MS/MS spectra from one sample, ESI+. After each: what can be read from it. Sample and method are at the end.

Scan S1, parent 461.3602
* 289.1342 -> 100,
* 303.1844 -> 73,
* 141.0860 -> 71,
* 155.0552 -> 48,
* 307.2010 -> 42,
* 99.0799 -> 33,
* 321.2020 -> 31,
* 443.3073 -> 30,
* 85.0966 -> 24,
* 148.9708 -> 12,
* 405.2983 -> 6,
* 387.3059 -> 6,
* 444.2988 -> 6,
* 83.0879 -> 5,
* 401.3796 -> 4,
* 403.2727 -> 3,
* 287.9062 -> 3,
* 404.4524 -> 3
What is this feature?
Ion formula probably C29H49O4+. A better scan would help confirm this. Much of the strong signal is not assigned to this ion. Elutes at 77.4 min.

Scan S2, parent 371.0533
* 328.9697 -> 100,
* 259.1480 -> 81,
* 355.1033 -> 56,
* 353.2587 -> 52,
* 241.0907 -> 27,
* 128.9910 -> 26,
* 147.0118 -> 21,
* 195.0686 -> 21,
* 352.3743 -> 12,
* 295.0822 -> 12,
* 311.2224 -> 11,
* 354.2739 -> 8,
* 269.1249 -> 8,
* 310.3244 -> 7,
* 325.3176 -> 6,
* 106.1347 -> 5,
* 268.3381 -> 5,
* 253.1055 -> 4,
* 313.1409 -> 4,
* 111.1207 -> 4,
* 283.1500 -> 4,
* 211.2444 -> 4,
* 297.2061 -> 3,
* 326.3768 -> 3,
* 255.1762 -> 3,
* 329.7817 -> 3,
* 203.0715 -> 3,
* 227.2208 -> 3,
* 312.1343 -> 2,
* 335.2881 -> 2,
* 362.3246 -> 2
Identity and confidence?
Reads as metal adduct ion. A better scan would help confirm this. (p = 0.75). Elutes at 76.9 min.

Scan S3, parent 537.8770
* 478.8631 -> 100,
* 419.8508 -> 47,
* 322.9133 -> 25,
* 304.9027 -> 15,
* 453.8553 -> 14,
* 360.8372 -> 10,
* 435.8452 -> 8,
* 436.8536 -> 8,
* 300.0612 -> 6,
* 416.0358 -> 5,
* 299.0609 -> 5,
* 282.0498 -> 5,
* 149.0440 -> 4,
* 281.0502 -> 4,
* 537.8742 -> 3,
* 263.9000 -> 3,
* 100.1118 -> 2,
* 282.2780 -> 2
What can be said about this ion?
Reads as inorganic or metal-containing ion. (p = 0.80). Elutes at 77.1 min.

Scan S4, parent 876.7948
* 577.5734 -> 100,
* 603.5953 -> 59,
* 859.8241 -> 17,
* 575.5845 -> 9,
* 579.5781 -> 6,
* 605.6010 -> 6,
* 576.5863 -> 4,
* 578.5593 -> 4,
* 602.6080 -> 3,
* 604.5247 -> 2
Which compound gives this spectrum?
Ion formula probably C55H106NO6+. Elutes at 76.8 min.

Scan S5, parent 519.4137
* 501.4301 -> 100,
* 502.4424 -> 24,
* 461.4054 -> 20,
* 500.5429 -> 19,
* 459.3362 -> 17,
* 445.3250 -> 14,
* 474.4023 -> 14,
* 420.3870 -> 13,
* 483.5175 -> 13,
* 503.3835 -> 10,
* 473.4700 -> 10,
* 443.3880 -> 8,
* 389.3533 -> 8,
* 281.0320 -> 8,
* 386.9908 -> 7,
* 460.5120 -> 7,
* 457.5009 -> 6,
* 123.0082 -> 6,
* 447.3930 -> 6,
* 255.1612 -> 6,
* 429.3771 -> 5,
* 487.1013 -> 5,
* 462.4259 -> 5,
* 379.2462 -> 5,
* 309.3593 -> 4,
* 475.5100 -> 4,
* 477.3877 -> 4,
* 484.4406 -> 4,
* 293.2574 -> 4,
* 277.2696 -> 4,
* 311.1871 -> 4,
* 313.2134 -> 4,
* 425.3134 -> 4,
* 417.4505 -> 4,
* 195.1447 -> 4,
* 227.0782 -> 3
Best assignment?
Ion formula probably C31H55N2O4+. A better scan would help confirm this. Much of the strong signal is not assigned to this ion. Elutes at 76.9 min.

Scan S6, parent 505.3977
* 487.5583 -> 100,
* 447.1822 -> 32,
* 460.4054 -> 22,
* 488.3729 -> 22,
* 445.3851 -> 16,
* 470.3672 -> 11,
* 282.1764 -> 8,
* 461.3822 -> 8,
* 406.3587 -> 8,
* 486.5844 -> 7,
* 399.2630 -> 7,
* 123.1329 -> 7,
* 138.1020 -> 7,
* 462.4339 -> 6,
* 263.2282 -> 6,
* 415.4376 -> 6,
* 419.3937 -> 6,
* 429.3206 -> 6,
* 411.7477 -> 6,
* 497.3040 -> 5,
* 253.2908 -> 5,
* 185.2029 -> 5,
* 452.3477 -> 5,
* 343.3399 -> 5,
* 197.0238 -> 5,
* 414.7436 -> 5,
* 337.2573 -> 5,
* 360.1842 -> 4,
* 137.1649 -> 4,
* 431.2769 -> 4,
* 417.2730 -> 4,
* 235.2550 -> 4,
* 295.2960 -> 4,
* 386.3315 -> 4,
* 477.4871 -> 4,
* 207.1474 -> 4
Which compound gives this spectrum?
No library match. No confident formula. Losses from the precursor: NH3 to 488.3729. Low-mass fragments fit 138.1020 C7H12N3+. Elutes at 77.2 min.

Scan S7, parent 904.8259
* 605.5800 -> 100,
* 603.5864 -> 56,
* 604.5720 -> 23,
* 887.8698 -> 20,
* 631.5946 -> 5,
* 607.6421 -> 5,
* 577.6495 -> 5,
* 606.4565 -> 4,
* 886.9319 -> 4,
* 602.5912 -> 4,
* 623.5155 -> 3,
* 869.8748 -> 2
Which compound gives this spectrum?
Ion formula C57H110NO6+; adduct and structure open. A better scan would help confirm this. Elutes at 76.7 min.

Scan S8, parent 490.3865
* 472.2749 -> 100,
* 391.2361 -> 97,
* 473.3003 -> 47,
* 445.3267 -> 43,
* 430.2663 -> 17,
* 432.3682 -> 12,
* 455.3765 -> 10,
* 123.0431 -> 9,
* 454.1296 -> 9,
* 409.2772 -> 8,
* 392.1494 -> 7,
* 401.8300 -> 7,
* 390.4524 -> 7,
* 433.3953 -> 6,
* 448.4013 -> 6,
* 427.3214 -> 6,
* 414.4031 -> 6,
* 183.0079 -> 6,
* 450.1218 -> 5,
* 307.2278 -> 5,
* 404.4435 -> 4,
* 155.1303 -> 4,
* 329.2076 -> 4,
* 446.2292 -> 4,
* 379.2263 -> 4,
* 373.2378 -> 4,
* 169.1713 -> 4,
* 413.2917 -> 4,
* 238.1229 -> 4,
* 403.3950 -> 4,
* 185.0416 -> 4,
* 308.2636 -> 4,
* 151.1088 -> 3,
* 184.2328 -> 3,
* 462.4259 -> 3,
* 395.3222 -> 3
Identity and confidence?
Ion formula probably C30H52NO4+. Much of the strong signal is not assigned to this ion. Elutes at 76.8 min.

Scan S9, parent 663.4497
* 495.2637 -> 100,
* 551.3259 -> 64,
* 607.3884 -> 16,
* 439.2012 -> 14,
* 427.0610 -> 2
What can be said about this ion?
[M+H]+ of C42H63O4P, probably Tris(2,4-di-tert-butylphenyl)phosphate, CC(C)(C)c1ccc(OP(=O)(Oc2ccc(C(C)(C)C)cc2C(C)(C)C)Oc2ccc(C(C)(C)C)cc2C(C)(C)C)c(C(C)(C)C)c1. (p = 0.80). Elutes at 77.2 min.
Candidates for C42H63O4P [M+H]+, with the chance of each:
Tris(2,4-di-tert-butylphenyl)phosphate, CC(C)(C)c1ccc(OP(=O)(Oc2ccc(C(C)(C)C)cc2C(C)(C)C)Oc2ccc(C(C)(C)C)cc2C(C)(C)C)c(C(C)(C)C)c1 (0.80)
tris(3,5-ditert-butylphenyl) phosphate, CC(C)(C)c1cc(OP(=O)(Oc2cc(C(C)(C)C)cc(C(C)(C)C)c2)Oc2cc(C(C)(C)C)cc(C(C)(C)C)c2)cc(C(C)(C)C)c1 (0.04)
something else (0.16)
Assigned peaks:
439.2012 C26H32O4P+
495.2637 C30H40O4P+
551.3259 C34H48O4P+
607.3884 C38H56O4P+ (C4H8 lost)

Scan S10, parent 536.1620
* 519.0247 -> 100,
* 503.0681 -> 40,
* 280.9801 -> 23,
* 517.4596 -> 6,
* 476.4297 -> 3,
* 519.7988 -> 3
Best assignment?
Reads as siloxane background ion. A better scan would help confirm this. (p = 0.93). Elutes at 76.7 min.

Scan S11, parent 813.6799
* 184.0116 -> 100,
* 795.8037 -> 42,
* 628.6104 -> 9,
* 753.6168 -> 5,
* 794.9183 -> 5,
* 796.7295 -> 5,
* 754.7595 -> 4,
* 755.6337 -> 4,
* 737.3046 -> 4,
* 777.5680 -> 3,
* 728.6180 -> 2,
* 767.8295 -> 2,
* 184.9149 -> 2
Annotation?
Ion formula probably C47H94N2O6P+. (p = 0.54). Elutes at 77.3 min.
Assigned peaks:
753.6168 C45H86O6P+ (C2H8N2 lost)

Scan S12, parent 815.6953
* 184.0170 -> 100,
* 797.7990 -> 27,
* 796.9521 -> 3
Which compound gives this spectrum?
Ion formula probably C47H96N2O6P+. Elutes at 77.4 min.

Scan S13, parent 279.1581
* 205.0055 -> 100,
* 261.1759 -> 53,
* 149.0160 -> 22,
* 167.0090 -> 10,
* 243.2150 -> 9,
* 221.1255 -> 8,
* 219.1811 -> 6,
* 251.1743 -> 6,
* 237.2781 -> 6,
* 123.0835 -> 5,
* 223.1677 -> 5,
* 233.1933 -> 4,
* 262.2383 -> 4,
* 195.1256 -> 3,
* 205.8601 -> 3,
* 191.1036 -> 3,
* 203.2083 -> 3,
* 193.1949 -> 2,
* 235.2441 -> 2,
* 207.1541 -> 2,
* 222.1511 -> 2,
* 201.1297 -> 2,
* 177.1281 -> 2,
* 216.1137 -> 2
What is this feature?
Ion formula C16H23O4+; adduct and structure open. A better scan would help confirm this. Much of the strong signal is not assigned to this ion. Elutes at 77.0 min.

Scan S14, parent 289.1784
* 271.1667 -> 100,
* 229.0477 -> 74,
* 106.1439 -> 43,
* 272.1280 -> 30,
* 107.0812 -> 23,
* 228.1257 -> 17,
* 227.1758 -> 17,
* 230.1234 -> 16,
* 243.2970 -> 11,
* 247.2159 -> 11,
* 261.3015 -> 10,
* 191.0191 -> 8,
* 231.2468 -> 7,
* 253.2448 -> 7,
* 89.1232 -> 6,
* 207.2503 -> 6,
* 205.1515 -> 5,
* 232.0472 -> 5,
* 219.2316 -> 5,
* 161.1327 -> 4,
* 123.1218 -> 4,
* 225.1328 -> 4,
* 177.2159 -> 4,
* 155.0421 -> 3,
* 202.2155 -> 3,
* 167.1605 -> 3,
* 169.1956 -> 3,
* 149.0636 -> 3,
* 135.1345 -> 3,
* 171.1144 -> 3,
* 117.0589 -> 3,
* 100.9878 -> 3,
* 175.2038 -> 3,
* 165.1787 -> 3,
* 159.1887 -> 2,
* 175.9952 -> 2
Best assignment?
Ion formula probably C18H25O3+. Much of the strong signal is not assigned to this ion. Elutes at 76.6 min.

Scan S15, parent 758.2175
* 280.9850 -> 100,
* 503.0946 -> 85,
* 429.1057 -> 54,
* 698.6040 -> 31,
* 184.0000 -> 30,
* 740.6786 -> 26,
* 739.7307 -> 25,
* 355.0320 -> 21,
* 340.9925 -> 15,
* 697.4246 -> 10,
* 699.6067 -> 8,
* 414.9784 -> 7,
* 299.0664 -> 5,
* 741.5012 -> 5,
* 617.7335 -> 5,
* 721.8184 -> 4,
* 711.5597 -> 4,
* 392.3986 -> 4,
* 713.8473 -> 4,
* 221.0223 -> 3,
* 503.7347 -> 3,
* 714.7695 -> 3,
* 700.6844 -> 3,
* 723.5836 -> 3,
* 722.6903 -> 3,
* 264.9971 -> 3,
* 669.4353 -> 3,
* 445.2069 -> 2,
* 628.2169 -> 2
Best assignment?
Reads as siloxane background ion. A better scan would help confirm this. (p = 0.93). Elutes at 77.1 min.

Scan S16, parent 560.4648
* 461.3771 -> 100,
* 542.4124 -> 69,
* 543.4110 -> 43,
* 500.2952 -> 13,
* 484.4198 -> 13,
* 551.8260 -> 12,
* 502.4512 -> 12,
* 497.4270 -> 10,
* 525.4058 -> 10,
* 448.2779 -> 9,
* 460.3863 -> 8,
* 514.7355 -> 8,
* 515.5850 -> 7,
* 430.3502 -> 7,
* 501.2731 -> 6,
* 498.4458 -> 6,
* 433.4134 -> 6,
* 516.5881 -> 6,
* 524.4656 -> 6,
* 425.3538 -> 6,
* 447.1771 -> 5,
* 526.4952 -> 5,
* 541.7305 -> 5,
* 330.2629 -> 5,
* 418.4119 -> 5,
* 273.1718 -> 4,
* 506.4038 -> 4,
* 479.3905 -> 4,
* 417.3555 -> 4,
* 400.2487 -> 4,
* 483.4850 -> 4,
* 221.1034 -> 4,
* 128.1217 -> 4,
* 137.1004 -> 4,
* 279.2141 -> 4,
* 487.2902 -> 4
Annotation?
Ion formula probably C35H62NO4+. A better scan would help confirm this. Elutes at 77.3 min.

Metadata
Sample origin: Mus musculus
Acquired on: LTQ Orbitrap Velos Pro
Sample metadata: method: lipidomics LC-MS/MS positive mode, LTQ Orbitrap Velos Pro; time: 2 days; material: lung
Project: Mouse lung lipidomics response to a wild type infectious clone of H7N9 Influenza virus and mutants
Tags: omics, lipidomics, H7N9
Accession: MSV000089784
